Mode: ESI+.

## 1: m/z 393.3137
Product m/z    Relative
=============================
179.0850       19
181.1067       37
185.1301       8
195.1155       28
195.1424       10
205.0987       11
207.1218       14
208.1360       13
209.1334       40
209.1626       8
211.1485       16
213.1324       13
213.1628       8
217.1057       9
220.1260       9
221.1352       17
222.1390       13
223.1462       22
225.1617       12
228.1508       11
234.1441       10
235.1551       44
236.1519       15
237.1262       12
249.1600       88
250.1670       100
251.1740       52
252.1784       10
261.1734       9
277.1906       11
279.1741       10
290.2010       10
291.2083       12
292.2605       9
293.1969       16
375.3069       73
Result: Best ion formula, uncertain: C28H41O+. A better scan would help confirm this. Some main peaks are unassigned, so the spectrum may be mixed. Retention 8.8 min.

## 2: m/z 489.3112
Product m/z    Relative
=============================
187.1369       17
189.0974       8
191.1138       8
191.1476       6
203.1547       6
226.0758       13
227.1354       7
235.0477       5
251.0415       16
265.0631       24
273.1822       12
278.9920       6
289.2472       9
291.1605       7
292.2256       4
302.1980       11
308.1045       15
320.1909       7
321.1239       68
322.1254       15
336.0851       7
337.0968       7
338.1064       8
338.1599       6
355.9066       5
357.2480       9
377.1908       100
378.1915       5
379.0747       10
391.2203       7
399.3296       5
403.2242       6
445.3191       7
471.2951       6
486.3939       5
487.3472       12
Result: Composition C29H46O4P+; not identified further. A better scan would help confirm this. Retention 8.8 min.

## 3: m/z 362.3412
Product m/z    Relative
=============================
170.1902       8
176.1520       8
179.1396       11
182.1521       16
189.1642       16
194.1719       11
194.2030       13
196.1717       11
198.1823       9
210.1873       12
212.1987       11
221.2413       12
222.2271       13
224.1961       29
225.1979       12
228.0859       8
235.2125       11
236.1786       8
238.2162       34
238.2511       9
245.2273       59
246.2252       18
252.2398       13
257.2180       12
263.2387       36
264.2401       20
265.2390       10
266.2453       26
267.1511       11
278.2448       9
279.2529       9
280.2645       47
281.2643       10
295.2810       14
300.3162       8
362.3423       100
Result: Ion C24H44NO+, likely [M+H]+ of C24H43NO; structure open. Retention 8.8 min.

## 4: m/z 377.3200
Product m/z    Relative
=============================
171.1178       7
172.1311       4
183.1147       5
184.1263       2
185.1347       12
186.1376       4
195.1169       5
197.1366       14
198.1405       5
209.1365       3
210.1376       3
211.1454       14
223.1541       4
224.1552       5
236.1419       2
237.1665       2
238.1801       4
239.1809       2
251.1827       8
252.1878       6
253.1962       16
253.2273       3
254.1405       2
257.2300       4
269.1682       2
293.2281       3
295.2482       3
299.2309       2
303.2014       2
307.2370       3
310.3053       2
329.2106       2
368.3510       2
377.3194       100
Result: Best ion formula, uncertain: C28H41+. Retention 8.8 min.

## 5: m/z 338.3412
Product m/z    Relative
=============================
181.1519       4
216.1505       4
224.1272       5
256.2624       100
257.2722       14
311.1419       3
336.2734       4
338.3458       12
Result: Ion C22H44NO+, likely [M+H]+ of C22H43NO; structure open. A better scan would help confirm this. Confidence 0.87. Retention 8.9 min.
Possible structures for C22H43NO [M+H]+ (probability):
- N-cyclohexylhexadecanamide, CCCCCCCCCCCCCCCC(=O)NC1CCCCC1, p=0.31
- something else, p=0.69
Fragment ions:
- 256.2624 = C16H34NO+

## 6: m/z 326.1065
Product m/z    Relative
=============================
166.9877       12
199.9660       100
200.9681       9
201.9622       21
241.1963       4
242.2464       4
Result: Best ion formula, uncertain: C16H24NS3+. Confidence 0.53. Retention 8.9 min.
Fragment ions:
- 199.9660 = C7H6NS3+

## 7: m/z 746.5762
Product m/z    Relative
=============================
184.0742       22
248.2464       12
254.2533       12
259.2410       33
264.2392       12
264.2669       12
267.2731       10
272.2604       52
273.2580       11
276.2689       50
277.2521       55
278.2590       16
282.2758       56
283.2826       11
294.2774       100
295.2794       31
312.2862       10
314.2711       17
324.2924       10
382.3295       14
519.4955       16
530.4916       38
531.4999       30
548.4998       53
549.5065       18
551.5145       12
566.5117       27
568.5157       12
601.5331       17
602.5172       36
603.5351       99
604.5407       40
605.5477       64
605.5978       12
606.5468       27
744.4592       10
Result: Composition C41H80NO10+; not identified further. Retention 8.9 min.

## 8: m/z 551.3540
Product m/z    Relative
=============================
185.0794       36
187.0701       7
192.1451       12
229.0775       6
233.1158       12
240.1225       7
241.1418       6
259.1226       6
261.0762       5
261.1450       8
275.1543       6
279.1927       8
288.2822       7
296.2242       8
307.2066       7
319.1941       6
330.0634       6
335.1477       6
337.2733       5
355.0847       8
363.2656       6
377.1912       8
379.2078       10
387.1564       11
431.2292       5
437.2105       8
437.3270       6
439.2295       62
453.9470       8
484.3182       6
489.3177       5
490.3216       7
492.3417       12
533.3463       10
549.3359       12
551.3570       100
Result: Best ion formula, uncertain: C29H52NaO8+. A better scan would help confirm this. Retention 8.9 min.

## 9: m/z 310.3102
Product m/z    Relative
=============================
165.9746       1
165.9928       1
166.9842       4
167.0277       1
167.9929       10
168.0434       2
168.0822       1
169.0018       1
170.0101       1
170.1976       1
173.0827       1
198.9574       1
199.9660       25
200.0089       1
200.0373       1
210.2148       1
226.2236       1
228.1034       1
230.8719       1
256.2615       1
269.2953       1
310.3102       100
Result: Best ion formula, uncertain: C20H40NO+. A better scan would help confirm this. Retention 8.9 min.

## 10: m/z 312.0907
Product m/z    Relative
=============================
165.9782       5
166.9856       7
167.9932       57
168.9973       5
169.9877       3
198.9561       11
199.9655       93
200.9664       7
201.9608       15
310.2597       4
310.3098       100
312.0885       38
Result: Ion C15H22NS3+, likely [M+H]+ of C15H21NS3; structure open. Likely class: Benzothiazoles. Confidence 0.82. Retention 8.9 min.
Possible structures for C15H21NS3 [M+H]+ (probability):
- 2-(octyldisulfanyl)-1,3-benzothiazole, CCCCCCCCSSc1nc2ccccc2s1, p=0.44
- 2-(2-ethylhexyldisulfanyl)-1,3-benzothiazole, CCCCC(CC)CSSc1nc2ccccc2s1, p=0.07
- something else, p=0.49
Fragment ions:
- 165.9782 = C7H4NS2+
- 167.9932 = C7H6NS2+
- 199.9655 = C7H6NS3+
- 312.0885 = C15H22NS3+ (precursor)

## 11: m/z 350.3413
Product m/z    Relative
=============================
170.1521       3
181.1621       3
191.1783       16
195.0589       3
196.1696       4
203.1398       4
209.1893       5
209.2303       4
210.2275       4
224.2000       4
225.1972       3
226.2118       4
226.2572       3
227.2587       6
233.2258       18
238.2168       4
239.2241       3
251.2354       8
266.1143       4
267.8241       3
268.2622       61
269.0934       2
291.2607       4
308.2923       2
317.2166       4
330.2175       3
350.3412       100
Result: Best ion formula, uncertain: C23H44NO+. Confidence 0.81. Retention 8.9 min.
Fragment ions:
- 191.1783 = C14H23+
- 196.1696 = C12H22NO+
- 209.1893 = C14H25O+
- 224.2000 = C14H26NO+
- 233.2258 = C17H29+
- 238.2168 = C15H28NO+
- 268.2622 = C17H34NO+
- 350.3412 = C23H44NO+ (precursor)

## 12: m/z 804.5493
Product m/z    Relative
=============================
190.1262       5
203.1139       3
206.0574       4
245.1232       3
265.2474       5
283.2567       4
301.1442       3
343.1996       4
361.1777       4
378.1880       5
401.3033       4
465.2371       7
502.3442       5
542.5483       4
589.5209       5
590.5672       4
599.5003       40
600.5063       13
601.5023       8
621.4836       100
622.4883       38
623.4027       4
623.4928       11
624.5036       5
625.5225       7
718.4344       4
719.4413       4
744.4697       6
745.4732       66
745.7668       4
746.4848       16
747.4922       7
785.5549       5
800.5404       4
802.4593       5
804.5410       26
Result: Tentatively the lipid PC 36:4 (C44H80NO8P, [M+Na]+). Confidence 0.53. Retention 9.0 min.
Fragment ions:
- 465.2371 = C23H39NaO6P+
- 502.3442 = C30H49NO3P+
- 746.4848 = C41H72NaO8P+•
- 747.4922 = C41H73NaO8P+
- 804.5410 = C44H80NNaO8P+ (precursor)

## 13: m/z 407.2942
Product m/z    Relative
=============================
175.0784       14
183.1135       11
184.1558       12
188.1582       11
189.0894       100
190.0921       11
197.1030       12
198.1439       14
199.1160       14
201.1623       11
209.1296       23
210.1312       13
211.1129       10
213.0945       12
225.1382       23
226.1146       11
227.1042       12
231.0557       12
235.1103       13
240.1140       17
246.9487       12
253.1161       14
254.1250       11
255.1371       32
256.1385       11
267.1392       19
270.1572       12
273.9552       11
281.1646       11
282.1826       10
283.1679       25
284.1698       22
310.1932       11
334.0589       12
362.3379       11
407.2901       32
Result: Best ion formula, uncertain: C28H39O2+. A better scan would help confirm this. Some main peaks are unassigned, so the spectrum may be mixed. Retention 9.0 min.

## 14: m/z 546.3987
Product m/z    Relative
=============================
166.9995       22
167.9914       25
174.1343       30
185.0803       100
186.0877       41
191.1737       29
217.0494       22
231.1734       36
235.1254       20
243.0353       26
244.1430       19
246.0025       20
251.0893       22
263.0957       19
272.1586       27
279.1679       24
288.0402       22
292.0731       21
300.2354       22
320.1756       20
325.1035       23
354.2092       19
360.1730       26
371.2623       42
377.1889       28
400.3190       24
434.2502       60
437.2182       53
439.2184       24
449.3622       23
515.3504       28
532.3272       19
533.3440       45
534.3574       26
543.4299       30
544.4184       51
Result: Best ion formula, uncertain: C29H56NO8+. Another ion of the same compound would help confirm this. Retention 9.0 min.

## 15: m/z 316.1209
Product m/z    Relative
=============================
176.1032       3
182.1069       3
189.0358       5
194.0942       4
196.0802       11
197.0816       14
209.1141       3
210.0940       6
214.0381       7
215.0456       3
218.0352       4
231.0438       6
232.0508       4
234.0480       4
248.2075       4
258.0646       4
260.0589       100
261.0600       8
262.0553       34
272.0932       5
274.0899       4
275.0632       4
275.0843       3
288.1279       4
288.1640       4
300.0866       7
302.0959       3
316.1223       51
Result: [M+H]+ of C17H18ClN3O; best candidate, uncertain: Bumetrizole, Cc1cc(-n2nc3ccc(Cl)cc3n2)c(O)c(C(C)(C)C)c1. A better scan would help confirm this. Confidence 0.58. Retention 9.0 min.
Possible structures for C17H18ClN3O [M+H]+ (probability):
- Bumetrizole, Cc1cc(-n2nc3ccc(Cl)cc3n2)c(O)c(C(C)(C)C)c1, p=0.58
- something else, p=0.42
Fragment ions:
- 260.0589 = C13H11ClN3O+
- 316.1223 = C17H19ClN3O+ (precursor)

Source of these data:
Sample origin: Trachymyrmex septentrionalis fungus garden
Instrument: maXis
Extract: dichloromethane/methanol
Method: C18 reversed phase, ESI, maXis Q-TOF
Material: fungus garden
Data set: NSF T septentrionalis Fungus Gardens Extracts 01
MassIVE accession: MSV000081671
